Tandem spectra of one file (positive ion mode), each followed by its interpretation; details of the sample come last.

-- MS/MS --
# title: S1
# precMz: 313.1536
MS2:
120.079 : 1000 C8H10N+, 313.158 : 356, 166.085 : 143 C9H12NO2+, 121.085 : 95
Interpretation: Tentatively Phe-Phe, NC(Cc1ccccc1)C(=O)NC(Cc1ccccc1)C(=O)O or a related isomer (C18H20N2O3, [M+H]+). Class: Carboxylic acids and derivatives. A better scan would help confirm this. Eluted at 143 s.
Chance of each structure for C18H20N2O3 [M+H]+: Phe-Phe, NC(Cc1ccccc1)C(=O)NC(Cc1ccccc1)C(=O)O, p=52% | Cc1ccc(NC(=O)NC(Cc2ccccc2)C(=O)O)cc1C, p=4% | other, p=44%

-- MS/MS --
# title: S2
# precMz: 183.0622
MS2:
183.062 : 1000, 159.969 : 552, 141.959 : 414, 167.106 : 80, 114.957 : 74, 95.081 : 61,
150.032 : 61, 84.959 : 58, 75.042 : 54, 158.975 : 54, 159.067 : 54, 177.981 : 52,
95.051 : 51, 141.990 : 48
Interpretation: Reads as inorganic or metal-containing ion. A better scan would help confirm this. Eluted at 145 s.

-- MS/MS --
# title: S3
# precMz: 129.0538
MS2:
101.059 : 1000 C5H9O2+ loss of CO, 129.054 : 783 C6H9O3+ precursor, 83.083 : 130, 78.996 : 119, 88.959 : 103, 97.967 : 103,
84.077 : 99, 87.041 : 83, 101.875 : 43
Interpretation: Ion C6H9O3+, likely [M+H]+ of C6H8O3; structure open. A better scan would help confirm this. Eluted at 146 s.
Chance of each structure for C6H8O3 [M+H]+: Furaneol, CC1=C(O)C(=O)C(C)O1, p=25% | 5-methylperoxypenta-2,4-dienal, COOC=CC=CC=O, p=3% | other, p=72%

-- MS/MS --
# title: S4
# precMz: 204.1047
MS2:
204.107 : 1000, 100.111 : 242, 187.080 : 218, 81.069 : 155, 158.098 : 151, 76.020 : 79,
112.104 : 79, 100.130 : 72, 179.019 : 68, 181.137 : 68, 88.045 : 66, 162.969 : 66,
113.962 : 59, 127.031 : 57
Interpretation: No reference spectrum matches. Formula: undetermined. Precursor loses CH2O2 to 158.098. Low-mass fragments fit 100.111 C6H14N+. Eluted at 146 s.

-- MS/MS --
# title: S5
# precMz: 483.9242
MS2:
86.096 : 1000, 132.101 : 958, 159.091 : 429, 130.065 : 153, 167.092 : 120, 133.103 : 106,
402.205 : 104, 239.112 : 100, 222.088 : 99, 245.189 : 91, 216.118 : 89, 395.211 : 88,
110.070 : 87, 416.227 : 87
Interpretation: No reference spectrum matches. Formula: undetermined. Low-mass fragments fit 159.091 C10H11N2+, 132.101 C6H14NO2+, 130.065 C9H8N+, 86.096 C5H12N+. Often a marker: 159.091 (tryptophan immonium), 130.065 (indole methylene), 86.096 (leucine or isoleucine immonium); isomers are possible. Eluted at 152 s.

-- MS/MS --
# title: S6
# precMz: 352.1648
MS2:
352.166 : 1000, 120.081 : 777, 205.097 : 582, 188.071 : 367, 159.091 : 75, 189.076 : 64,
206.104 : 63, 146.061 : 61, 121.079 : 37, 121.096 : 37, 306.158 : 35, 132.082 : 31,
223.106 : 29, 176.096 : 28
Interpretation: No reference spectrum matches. Formula: undetermined. Low-mass fragments fit 159.091 C10H11N2+, 120.081 C8H10N+. Often a marker: 120.081 (phenylalanine immonium); isomers are possible. Eluted at 152 s.

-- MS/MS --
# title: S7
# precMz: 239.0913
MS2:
239.090 : 1000 C12H15O5+ precursor, 193.085 : 768 C11H13O3+ loss of CH2O2, 179.069 : 441 C10H11O3+ loss of C2H4O2, 221.078 : 82, 156.979 : 76, 158.966 : 65,
133.055 : 63, 110.071 : 62, 203.065 : 62, 205.164 : 62, 116.060 : 60, 123.078 : 60,
134.952 : 60, 168.966 : 60
Interpretation: Ion C12H15O5+, likely [M+H]+ of C12H14O5; structure open. Eluted at 156 s.
Chance of each structure for C12H14O5 [M+H]+: 3-(4-methoxyphenyl)pentanedioic acid, COc1ccc(C(CC(=O)O)CC(=O)O)cc1, p=21% | 3-(3-methoxyphenyl)pentanedioic acid, COc1cccc(C(CC(=O)O)CC(=O)O)c1, p=4% | other, p=75%

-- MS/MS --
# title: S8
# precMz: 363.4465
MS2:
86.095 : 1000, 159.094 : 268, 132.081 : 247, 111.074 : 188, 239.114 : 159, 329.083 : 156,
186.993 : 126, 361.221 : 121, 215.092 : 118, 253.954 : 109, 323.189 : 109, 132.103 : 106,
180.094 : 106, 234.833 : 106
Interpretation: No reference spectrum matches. Formula: undetermined. Low-mass fragments fit 132.081 C9H10N+, 86.095 C5H12N+. Often a marker: 86.095 (leucine or isoleucine immonium); isomers are possible. Eluted at 160 s.

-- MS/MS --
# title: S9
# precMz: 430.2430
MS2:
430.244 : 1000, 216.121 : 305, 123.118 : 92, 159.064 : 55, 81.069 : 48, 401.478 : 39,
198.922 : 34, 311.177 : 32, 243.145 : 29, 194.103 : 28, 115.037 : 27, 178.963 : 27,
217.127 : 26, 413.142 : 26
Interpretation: Ion formula C21H36NO8+; adduct and structure open. A better scan would help confirm this. Eluted at 161 s.

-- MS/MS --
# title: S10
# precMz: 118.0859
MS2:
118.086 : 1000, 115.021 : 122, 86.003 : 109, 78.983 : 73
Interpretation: Best ion formula, uncertain: C5H12NO2+. Eluted at 161 s.

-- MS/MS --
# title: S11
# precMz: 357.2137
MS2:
250.153 : 1000 C13H20N3O2+, 357.218 : 454, 217.126 : 216, 216.123 : 206 C10H18NO4+, 123.117 : 133 C9H15+, 159.063 : 124,
202.108 : 123, 99.039 : 90, 143.093 : 78 C5H11N4O+, 245.152 : 68, 263.165 : 65, 102.089 : 63,
324.232 : 56, 132.053 : 53
Interpretation: Best ion formula, uncertain: C16H29N4O5+. This spectrum alone may not be enough to confirm it. Eluted at 165 s.

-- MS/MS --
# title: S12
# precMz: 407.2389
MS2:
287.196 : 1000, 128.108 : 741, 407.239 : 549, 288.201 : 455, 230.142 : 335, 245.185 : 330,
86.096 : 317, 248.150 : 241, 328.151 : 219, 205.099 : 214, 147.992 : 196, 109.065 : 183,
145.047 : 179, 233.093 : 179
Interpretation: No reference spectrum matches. Formula: undetermined. Precursor loses C6H10O5 to 245.185. Low-mass fragments fit 109.065 C7H9O+, 86.096 C5H12N+. Often a marker: 86.096 (leucine or isoleucine immonium); isomers are possible. Eluted at 166 s.

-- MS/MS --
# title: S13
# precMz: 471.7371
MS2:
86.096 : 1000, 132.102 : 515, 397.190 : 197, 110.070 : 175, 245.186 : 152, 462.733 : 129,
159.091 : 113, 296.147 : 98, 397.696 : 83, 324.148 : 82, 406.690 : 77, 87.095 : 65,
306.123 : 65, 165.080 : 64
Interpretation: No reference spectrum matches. Formula: undetermined. Low-mass fragments fit 159.091 C10H11N2+, 132.102 C6H14NO2+, 86.096 C5H12N+. Often a marker: 86.096 (leucine or isoleucine immonium); isomers are possible. Eluted at 167 s.

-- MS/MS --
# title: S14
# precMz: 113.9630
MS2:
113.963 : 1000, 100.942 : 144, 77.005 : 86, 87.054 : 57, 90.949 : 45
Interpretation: Likely iron adduct ion: FeC2H4NO+. A better scan would help confirm this. Eluted at 169 s.

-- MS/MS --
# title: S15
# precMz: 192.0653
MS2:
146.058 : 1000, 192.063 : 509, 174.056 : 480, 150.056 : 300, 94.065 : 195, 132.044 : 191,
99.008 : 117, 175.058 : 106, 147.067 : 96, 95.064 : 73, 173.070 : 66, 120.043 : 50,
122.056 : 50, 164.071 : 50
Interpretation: Ion formula C10H10NO3+; adduct and structure open. A better scan would help confirm this. Eluted at 172 s.

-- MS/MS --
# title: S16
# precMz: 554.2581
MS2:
263.141 : 1000 C19H19O+, 350.173 : 318 C22H24NO3+, 205.096 : 155 C11H13N2O2+, 185.094 : 149, 120.081 : 147, 536.254 : 146,
264.148 : 113 C17H18N3+, 292.127 : 109 C14H18N3O4+, 351.167 : 93, 540.494 : 71, 551.740 : 71, 537.263 : 66,
157.094 : 64, 244.108 : 64
Interpretation: Best ion formula, uncertain: C28H36N5O7+. A better scan would help confirm this. Eluted at 176 s.
Chance of each structure for C28H35N5O7 [M+H]+: NCC(=O)NC(Cc1ccccc1)C(=O)NC(CO)C(=O)N1CCCC1C(=O)NC(Cc1ccccc1)C(=O)O, p=12% | other, p=88%

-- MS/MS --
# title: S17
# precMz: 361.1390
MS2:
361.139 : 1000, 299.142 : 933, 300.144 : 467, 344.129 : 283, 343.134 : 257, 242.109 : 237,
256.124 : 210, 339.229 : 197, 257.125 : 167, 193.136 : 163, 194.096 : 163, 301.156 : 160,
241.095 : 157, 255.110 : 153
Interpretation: Best ion formula, uncertain: C18H21N2O6+. Eluted at 179 s.

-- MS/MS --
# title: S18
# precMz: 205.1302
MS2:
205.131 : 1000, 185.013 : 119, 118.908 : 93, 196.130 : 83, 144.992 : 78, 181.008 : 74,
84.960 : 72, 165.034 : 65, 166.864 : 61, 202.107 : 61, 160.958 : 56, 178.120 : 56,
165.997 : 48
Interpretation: Ion formula C10H18N2NaO+; adduct and structure open. A better scan would help confirm this. Eluted at 182 s.

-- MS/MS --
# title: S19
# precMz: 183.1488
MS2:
183.148 : 1000 C10H19N2O+ precursor, 156.139 : 912 C9H18NO+ loss of HCN, 157.140 : 177, 159.967 : 174, 141.956 : 126, 125.102 : 93,
142.961 : 85, 130.964 : 79, 97.968 : 56, 126.089 : 51, 134.960 : 50, 139.112 : 48,
98.998 : 40, 109.959 : 39
Interpretation: Ion C10H19N2O+, likely [M+H]+ of C10H18N2O; structure open. A better scan would help confirm this. Eluted at 183 s.

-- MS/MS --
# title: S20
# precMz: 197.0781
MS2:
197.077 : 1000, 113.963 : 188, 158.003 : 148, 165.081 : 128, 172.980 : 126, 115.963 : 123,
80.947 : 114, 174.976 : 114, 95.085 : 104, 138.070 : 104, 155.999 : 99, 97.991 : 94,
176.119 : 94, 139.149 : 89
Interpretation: Ion formula C8H14NaO4+; adduct and structure open. This ion alone may not settle the call. Eluted at 187 s.

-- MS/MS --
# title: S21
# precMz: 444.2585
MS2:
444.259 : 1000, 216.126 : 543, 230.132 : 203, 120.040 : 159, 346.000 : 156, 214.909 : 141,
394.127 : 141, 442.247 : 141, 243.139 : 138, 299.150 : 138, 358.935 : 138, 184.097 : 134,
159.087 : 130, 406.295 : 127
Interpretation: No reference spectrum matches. Formula: undetermined. Eluted at 187 s.

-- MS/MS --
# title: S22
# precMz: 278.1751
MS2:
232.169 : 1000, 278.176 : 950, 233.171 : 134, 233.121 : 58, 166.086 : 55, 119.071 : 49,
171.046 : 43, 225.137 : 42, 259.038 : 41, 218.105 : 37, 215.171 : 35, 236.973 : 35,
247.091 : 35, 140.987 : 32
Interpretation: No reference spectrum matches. Ranked ion formulas (unconfirmed): C16H24NO3+ (24% of fragment height). Precursor loses CH2O2 to 232.169. Eluted at 200 s.

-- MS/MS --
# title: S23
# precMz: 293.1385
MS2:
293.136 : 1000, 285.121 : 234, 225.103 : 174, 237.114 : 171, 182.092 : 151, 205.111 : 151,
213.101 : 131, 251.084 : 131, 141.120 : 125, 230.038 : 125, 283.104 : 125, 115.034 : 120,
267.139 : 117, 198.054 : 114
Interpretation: Likely calcium adduct ion: CaC10H25N2O5+. A better scan would help confirm this. Eluted at 203 s.

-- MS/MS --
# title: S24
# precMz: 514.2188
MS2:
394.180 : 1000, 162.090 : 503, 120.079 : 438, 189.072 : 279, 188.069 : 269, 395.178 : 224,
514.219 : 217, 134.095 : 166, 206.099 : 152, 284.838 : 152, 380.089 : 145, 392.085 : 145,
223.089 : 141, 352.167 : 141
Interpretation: Best ion formula, uncertain: C26H32N3O8+. A better scan would help confirm this. Eluted at 203 s.

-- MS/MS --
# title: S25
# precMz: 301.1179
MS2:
283.106 : 1000 C16H15N2O3+ loss of H2O, 301.116 : 883 C16H17N2O4+ precursor, 255.112 : 879 C15H15N2O2+ loss of CH2O2, 241.096 : 442 C14H13N2O2+ loss of C2H4O2, 284.113 : 280, 240.088 : 191 C14H12N2O2+•,
198.084 : 156, 213.104 : 137, 242.100 : 117, 170.084 : 115, 169.076 : 99, 197.083 : 80,
212.099 : 80, 223.089 : 76
Interpretation: Ion C16H17N2O4+, likely [M+H]+ of C16H16N2O4; structure open. Eluted at 204 s.

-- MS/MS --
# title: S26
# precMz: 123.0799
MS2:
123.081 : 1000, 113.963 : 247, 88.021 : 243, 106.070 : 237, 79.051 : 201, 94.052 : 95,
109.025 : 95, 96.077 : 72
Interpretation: Best ion formula, uncertain: C8H11O+. A better scan would help confirm this. Eluted at 207 s.

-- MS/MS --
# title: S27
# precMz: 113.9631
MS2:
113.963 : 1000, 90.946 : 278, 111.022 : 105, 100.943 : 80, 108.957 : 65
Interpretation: Reads as inorganic or metal-containing ion. Eluted at 207 s.

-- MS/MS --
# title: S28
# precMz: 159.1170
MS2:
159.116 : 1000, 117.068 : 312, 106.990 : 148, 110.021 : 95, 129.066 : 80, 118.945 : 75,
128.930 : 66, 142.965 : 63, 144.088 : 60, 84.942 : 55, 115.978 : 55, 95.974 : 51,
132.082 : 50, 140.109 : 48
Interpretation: Ion formula C12H15+; adduct and structure open. A better scan would help confirm this. Eluted at 208 s.

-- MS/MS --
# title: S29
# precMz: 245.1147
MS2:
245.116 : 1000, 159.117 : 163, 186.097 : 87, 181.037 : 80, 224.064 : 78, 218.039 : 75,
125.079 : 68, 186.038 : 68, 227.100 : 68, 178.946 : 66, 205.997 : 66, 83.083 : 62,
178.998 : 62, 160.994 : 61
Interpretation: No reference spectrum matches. Formula: undetermined. Eluted at 209 s.

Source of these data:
Sample origin: Homo sapiens
Acquired on: maXis 4G
Preparation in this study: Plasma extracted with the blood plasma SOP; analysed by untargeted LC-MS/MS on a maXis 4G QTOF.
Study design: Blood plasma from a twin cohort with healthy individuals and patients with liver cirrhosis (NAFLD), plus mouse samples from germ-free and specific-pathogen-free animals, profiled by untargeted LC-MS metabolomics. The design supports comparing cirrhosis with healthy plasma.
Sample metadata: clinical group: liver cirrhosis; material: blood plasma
Study: Nobel twin study blood plasma
Keywords: blood, serum, twins, NAFLD, Cirrhosis
